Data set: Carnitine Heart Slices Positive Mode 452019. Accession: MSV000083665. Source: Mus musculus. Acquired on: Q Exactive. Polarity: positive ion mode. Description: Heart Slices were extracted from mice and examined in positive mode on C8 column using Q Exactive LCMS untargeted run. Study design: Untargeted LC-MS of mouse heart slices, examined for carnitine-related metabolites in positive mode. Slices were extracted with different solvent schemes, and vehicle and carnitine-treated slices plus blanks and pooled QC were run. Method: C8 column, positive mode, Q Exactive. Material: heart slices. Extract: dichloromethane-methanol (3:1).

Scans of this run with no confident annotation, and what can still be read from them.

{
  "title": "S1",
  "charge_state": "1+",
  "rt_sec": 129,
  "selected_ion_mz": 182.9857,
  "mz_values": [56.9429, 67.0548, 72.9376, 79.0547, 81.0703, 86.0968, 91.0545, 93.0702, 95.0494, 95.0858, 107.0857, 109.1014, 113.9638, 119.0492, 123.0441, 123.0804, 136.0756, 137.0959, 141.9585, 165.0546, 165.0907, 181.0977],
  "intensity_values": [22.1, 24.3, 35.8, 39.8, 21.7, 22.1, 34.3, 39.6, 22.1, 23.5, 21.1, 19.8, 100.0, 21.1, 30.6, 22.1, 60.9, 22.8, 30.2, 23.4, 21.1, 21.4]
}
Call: Likely iron adduct ion: FeC5H7N2O2+. A better scan would help confirm this.

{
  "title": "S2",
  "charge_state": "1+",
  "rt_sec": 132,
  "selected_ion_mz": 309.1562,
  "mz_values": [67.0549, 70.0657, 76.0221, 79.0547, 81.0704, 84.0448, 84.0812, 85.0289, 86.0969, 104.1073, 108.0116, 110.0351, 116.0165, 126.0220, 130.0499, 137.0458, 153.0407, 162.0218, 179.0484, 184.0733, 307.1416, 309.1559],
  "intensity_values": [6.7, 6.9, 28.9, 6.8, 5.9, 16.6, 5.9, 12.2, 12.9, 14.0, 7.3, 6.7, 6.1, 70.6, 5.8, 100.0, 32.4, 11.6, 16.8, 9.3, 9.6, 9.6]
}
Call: By mass alone: 110.0351 C4H4N3O+, 104.1073 C5H14NO+, 86.0969 C5H12N+, 85.0289 C4H5O2+, 84.0448 C4H6NO+, 79.0547 C6H7+, 70.0657 C4H8N+, 67.0549 C5H7+. Often a marker: 84.0448 (glutamate or glutamine fragment); isomers are possible.

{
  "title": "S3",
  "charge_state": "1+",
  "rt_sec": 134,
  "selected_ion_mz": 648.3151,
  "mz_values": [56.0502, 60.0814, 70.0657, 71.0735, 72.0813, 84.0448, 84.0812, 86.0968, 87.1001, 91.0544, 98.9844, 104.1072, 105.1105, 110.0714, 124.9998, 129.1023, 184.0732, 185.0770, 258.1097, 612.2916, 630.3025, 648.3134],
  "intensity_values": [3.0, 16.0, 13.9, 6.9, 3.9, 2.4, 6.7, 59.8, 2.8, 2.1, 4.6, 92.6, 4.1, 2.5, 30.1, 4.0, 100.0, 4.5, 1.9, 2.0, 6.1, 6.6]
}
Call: By mass alone: 104.1072 C5H14NO+, 86.0968 C5H12N+, 84.0812 C5H10N+, 70.0657 C4H8N+, 60.0814 C3H10N+. Often a marker: 104.1072 (choline); isomers are possible.

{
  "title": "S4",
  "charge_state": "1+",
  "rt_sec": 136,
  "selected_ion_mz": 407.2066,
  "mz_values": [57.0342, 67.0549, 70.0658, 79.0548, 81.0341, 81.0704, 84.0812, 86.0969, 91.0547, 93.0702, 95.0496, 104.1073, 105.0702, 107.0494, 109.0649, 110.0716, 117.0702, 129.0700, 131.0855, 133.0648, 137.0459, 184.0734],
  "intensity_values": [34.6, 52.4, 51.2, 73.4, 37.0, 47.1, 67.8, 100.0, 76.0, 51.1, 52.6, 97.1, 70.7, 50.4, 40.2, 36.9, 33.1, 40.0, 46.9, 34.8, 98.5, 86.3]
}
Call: By mass alone: 105.0702 C8H9+, 104.1073 C5H14NO+, 95.0496 C6H7O+, 91.0547 C7H7+, 86.0969 C5H12N+, 84.0812 C5H10N+, 79.0548 C6H7+, 67.0549 C5H7+. Often a marker: 104.1073 (choline), 91.0547 (benzyl or tropylium), 84.0812 (lysine or pipecolate immonium); isomers are possible. Ranked ion formulas (unconfirmed): C23H27N4O3+ (94% of fragment height).

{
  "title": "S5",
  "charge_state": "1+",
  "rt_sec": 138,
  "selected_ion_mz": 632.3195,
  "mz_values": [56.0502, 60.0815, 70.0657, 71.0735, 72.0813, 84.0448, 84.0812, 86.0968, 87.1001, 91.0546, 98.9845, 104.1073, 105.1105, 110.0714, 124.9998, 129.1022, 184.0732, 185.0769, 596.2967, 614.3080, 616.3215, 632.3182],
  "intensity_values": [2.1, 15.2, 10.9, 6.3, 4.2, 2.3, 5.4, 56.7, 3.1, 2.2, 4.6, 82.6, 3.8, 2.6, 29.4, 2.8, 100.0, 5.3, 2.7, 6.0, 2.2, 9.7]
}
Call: By mass alone: 104.1073 C5H14NO+, 86.0968 C5H12N+, 84.0812 C5H10N+, 70.0657 C4H8N+, 60.0815 C3H10N+. Often a marker: 104.1073 (choline); isomers are possible.

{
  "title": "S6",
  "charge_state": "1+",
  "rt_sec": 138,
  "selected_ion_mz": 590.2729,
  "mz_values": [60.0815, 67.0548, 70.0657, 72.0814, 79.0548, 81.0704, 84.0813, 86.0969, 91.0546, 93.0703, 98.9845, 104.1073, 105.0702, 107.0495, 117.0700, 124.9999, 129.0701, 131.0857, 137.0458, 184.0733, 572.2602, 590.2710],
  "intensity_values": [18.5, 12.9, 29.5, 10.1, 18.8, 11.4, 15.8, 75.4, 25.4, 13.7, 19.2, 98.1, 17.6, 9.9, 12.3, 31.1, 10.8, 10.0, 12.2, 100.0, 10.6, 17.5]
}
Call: By mass alone: 105.0702 C8H9+, 104.1073 C5H14NO+, 91.0546 C7H7+, 86.0969 C5H12N+, 84.0813 C5H10N+, 79.0548 C6H7+, 70.0657 C4H8N+, 60.0815 C3H10N+. Often a marker: 104.1073 (choline), 91.0546 (benzyl or tropylium), 84.0813 (lysine or pipecolate immonium); isomers are possible. Ranked ion formulas (unconfirmed): C32H41NNaO8+ (97% of fragment height).

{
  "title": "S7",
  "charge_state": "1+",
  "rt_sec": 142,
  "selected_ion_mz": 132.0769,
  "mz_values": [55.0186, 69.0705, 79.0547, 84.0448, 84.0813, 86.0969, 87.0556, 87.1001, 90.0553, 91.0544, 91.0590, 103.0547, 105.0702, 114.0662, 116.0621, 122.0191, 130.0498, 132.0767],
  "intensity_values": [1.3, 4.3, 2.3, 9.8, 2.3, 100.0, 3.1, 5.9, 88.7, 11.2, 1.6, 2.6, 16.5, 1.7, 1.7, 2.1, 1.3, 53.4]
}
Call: The ion is C4H10N3O2+. Possibly formed in the source.

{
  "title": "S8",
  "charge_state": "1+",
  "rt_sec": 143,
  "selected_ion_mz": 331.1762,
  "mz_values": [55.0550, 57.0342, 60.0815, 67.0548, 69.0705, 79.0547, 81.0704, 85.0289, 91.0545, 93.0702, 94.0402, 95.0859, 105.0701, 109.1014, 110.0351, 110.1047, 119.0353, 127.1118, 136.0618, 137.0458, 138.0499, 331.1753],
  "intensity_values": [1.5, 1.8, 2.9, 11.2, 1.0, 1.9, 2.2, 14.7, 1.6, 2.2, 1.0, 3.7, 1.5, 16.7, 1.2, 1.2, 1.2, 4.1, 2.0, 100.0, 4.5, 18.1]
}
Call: By mass alone: 109.1014 C8H13+, 85.0289 C4H5O2+, 67.0548 C5H7+. Ranked ion formulas (unconfirmed): C17H23N4O3+ (90% of fragment height).
